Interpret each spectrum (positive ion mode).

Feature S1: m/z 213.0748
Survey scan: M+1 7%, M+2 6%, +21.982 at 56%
110.0714=100 <C5H8N3+>; 195.0886=9; 156.0768=8 <C6H10N3O2+ (loss of H4KN)>; 196.0466=5; 138.0664=4 <C6H8N3O+ (loss of H6KNO)>; 167.0922=4; 122.0712=1; 178.0617=1; 129.1391=1; 150.0673=1; 93.0444=1; 83.0599=1; 112.1118=1
[M+K]+ of C6H14N4O2; best candidate, uncertain: Arginine, NC(N)=NCCCC(N)C(=O)O. Class: Carboxylic acids and derivatives. Another ion of the same compound would help confirm this. (p = 0.64). Observed at 0.6 min. Energy setting: 32.

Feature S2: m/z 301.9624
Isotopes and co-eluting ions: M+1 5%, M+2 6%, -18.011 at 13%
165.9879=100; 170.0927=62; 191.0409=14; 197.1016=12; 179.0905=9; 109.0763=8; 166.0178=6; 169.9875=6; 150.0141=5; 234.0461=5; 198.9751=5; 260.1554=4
No confident match or formula. Observed at 0.6 min. Energy setting: 32.

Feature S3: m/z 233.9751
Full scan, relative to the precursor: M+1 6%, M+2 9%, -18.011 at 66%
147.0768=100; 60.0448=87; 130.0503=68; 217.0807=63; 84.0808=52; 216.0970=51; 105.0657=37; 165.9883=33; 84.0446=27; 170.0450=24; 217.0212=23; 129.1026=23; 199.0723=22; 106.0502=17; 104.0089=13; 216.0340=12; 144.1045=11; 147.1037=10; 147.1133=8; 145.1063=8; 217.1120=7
No confident match or formula. Observed at 0.6 min. Energy setting: 32.

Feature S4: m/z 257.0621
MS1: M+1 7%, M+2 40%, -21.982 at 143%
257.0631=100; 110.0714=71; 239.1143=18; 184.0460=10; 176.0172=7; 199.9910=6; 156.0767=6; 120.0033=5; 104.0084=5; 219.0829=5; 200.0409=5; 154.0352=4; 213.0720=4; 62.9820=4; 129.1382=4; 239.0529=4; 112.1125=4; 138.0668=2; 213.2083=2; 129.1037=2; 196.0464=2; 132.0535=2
Unknown. Observed at 0.6 min. Energy setting: 32.

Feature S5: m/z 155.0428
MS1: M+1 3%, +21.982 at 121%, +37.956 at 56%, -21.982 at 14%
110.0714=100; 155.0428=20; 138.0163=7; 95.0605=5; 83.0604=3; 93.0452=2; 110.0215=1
The ion is C4H8N2NaO3+. Much of the strong signal is not assigned to this ion. Observed at 0.6 min. Energy setting: 32.

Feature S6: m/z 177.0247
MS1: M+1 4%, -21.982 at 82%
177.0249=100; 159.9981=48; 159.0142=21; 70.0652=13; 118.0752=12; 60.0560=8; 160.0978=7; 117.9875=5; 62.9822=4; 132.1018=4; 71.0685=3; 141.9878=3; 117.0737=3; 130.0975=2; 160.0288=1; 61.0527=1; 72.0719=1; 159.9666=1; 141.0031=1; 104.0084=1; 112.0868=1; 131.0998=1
Precursor loses NH3 to 159.9981, H2O to 159.0142. Observed at 0.6 min. Energy setting: 32.

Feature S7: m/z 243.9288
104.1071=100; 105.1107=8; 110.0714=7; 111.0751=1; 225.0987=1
Likely inorganic or metal-containing ion. A better scan would help confirm this. (p = 0.78) The spectrum may be mixed. Observed at 0.6 min. Energy setting: 32.

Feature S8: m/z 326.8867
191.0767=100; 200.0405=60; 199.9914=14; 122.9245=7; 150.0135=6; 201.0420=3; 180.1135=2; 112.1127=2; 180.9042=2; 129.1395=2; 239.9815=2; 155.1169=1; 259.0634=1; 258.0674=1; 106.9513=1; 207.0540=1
Likely inorganic or metal-containing ion. A better scan would help confirm this. (p = 0.78) The spectrum may be mixed. Observed at 0.6 min. Energy setting: 32.

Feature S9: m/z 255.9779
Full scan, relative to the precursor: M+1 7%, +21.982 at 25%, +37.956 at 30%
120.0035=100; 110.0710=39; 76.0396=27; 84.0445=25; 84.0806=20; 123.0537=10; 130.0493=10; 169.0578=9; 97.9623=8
Likely inorganic or metal-containing ion. A better scan would help confirm this. (p = 0.78). Observed at 0.6 min. Energy setting: 32.

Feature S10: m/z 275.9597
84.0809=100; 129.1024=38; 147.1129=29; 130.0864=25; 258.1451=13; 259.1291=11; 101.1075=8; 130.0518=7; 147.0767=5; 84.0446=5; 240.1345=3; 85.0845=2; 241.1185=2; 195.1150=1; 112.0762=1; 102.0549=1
No annotation. The spectrum may be mixed. Observed at 0.6 min. Energy setting: 32.

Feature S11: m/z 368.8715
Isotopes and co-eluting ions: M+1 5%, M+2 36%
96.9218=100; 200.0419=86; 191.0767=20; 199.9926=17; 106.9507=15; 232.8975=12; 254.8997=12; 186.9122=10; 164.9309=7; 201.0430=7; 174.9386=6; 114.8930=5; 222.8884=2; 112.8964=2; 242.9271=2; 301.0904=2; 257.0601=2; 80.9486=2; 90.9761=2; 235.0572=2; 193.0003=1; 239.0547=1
Likely salt cluster ion: C4O4ClF6Na3K+. (p = 0.82). Observed at 0.6 min. Energy setting: 32.

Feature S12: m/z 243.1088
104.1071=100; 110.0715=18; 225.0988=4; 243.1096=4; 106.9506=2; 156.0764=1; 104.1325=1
Ion formula probably C9H15N4O4+. The spectrum may be mixed. Observed at 0.6 min. Energy setting: 32.

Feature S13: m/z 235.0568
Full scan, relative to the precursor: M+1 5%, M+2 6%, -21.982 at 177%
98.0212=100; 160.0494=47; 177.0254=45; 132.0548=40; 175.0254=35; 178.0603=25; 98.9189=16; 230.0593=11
The ion is C6H13KN4NaO2+. Another ion of the same compound would help confirm this. Observed at 0.6 min. Energy setting: 32.

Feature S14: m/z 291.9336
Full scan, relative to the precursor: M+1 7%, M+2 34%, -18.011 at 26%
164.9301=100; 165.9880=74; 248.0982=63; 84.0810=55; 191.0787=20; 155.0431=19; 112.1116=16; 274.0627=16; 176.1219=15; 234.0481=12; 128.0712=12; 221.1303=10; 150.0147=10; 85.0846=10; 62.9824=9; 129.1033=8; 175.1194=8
Low-mass fragments fit 84.0810 C5H10N+. Observed at 0.6 min. Energy setting: 32.

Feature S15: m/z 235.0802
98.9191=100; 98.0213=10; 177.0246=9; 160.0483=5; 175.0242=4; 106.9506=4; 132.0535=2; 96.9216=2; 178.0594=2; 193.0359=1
The ion is C8H12N4NaO3+. Another ion of the same compound would help confirm this. Much of the strong signal is not assigned to this ion. The spectrum may be mixed. Observed at 0.6 min. Energy setting: 32.

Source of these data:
Sample origin: Homo sapiens
Mass spectrometer: Thermo Q Exactive HF-X Orbitrap
Preparation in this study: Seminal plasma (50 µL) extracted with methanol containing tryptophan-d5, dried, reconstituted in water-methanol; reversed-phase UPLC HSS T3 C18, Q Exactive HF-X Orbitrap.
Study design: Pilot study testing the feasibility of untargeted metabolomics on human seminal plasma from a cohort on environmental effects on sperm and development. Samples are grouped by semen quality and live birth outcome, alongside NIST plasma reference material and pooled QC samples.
Run details: material: seminal plasma; clinical group: low semen quality; birth outcome: Live birth
Dataset: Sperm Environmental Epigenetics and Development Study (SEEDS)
